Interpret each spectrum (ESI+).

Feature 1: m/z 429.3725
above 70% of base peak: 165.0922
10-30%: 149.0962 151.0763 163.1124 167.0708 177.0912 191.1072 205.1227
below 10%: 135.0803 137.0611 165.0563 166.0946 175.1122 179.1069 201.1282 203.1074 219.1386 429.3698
Tentative composition C29H49O2+. RT 467 s.
Chance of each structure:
- Cc1c(C)c2c(c(C)c1O)C=CC(C)(CCCC(C)CCCC(C)CCCC(C)C)O2 as [M+H]+ 30%
- Tocopherylquinone, CC1=C(C)C(=O)C(CCC(C)(O)CCCC(C)CCCC(C)CCCC(C)C)=C(C)C1=O as [M+H-H2O]+ 7%
- something else 63%
Peak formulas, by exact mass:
- m/z 429.3698 C29H49O2+ precursor
- m/z 219.1386 C14H19O2+
- m/z 205.1227 C13H17O2+
- m/z 203.1074 C13H15O2+
- m/z 201.1282 C14H17O+
- m/z 191.1072 C12H15O2+
- m/z 179.1069 C11H15O2+
- m/z 177.0912 C11H13O2+
- m/z 175.1122 C12H15O+
- m/z 165.0922 C10H13O2+
- m/z 163.1124 C11H15O+
- m/z 151.0763 C9H11O2+
- m/z 149.0962 C10H13O+
- m/z 137.0611 C8H9O2+
- m/z 135.0803 C9H11O+

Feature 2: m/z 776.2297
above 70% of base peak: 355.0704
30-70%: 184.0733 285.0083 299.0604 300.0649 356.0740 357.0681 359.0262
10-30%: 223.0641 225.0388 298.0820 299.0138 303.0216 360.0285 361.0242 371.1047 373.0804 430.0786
Likely siloxane background ion. RT 454 s.

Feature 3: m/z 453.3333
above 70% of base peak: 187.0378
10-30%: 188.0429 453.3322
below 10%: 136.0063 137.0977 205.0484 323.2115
Tentative composition C28H46NaO3+. RT 459 s.
Chance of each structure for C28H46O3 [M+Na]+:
- Cc1c(O)cc2c(c1C=O)OC(C)(CCCC(C)CCCC(C)CCCC(C)C)CC2 11%
- Cc1cc(O)c(C=O)c2c1OC(C)(CCCC(C)CCCC(C)CCCC(C)C)CC2 10%
- CC(=O)c1c(O)ccc2c1OC(C)(CCCC(C)CCCC(C)CCCC(C)C)CC2 6%
- CC(=O)c1cc2c(cc1O)OC(C)(CCCC(C)CCCC(C)CCCC(C)C)CC2 4%
- something else 69%
Peak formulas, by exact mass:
- m/z 453.3322 C28H46NaO3+ precursor
- m/z 187.0378 C9H8NaO3+

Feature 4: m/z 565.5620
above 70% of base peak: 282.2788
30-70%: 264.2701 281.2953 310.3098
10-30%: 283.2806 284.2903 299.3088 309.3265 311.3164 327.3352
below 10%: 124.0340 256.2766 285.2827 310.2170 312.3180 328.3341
Likely N-[2-(hexadecanoylamino)ethyl]octadecanamide, CCCCCCCCCCCCCCCCCC(=O)NCCNC(=O)CCCCCCCCCCCCCCC or a close isomer (C36H72N2O2, [M+H]+). RT 448 s.
Chance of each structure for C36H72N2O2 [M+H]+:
- N-[2-(hexadecanoylamino)ethyl]octadecanamide, CCCCCCCCCCCCCCCCCC(=O)NCCNC(=O)CCCCCCCCCCCCCCC 71%
- something else 29%
Peak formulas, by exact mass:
- m/z 310.3098 C20H40NO+
- m/z 309.3265 C20H41N2+
- m/z 282.2788 C18H36NO+
- m/z 281.2953 C18H37N2+
- m/z 264.2701 C18H34N+

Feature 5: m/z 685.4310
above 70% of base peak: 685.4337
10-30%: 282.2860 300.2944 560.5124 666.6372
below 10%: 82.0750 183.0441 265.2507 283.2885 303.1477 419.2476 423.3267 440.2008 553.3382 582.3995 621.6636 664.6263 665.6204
Tentative composition C42H63NaO4P+. This ion alone may not settle the call. RT 454 s.

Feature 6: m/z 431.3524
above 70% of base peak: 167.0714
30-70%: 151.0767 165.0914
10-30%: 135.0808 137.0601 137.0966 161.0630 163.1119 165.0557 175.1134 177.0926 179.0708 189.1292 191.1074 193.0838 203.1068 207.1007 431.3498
Tentative composition C28H47O3+. This scan alone may not settle the call. RT 463 s.
Peak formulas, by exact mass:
- m/z 431.3498 C28H47O3+ precursor
- m/z 207.1007 C12H15O3+
- m/z 203.1068 C13H15O2+
- m/z 191.1074 C12H15O2+
- m/z 189.1292 C13H17O+
- m/z 179.0708 C10H11O3+
- m/z 177.0926 C11H13O2+
- m/z 175.1134 C12H15O+
- m/z 167.0714 C9H11O3+
- m/z 165.0914 C10H13O2+
- m/z 165.0557 C9H9O3+
- m/z 163.1119 C11H15O+
- m/z 151.0767 C9H11O2+
- m/z 137.0966 C9H13O+
- m/z 137.0601 C8H9O2+
- m/z 135.0808 C9H11O+

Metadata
Sample origin: Mus musculus
Instrument: impact
Genotype: ApoE knockout
Material: feces
Study: ApoE-Knockout Mice Hypoxia Antibiotics
Keywords: Fecal, Mouse, Hypoxia
